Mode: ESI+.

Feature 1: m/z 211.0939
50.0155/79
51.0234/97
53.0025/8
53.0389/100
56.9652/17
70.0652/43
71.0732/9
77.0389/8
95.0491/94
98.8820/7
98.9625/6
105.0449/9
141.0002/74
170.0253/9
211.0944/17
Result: Low-mass fragments fit 105.0449 C6H5N2+, 70.0652 C4H8N+, 53.0389 C4H5+. Possible markers: 70.0652 (proline immonium). Tentative formulas, best first: C7H11N6O2+ (score 0.19, explains 73%). tR 222 s.

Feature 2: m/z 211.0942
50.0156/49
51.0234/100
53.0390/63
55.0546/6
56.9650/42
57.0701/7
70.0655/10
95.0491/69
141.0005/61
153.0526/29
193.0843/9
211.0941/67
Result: Tentative composition C9H16NaO4+. The call may need more than this one scan. Estimated probability 0.55. tR 304 s.
Peaks:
50.0156 = C4H2+•
51.0234 = C4H3+ (loss of C5H13NaO4)
53.0390 = C4H5+ (loss of C5H11NaO4)
55.0546 = C4H7+ (loss of C5H9NaO4)
57.0701 = C4H9+ (loss of C5H7NaO4)
95.0491 = C6H7O+ (loss of C3H9NaO3)
153.0526 = C6H10NaO3+ (loss of C3H6O)
193.0843 = C9H14NaO3+ (loss of H2O)
211.0941 = C9H16NaO4+ precursor

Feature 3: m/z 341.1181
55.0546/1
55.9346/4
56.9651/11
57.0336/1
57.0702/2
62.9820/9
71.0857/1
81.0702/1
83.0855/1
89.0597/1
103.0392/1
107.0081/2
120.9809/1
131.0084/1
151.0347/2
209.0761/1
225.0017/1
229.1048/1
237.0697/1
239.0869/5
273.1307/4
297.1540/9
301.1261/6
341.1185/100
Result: Precursor loses C5H8O4 to 209.0761. Low-mass fragments fit 103.0392 C4H7O3+, 89.0597 C4H9O2+, 83.0855 C6H11+, 81.0702 C6H9+, 71.0857 C5H11+, 57.0702 C4H9+, 57.0336 C3H5O+, 55.0546 C4H7+. tR 281 s.

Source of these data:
Species: Homo sapiens
Instrument: Q Exactive
Study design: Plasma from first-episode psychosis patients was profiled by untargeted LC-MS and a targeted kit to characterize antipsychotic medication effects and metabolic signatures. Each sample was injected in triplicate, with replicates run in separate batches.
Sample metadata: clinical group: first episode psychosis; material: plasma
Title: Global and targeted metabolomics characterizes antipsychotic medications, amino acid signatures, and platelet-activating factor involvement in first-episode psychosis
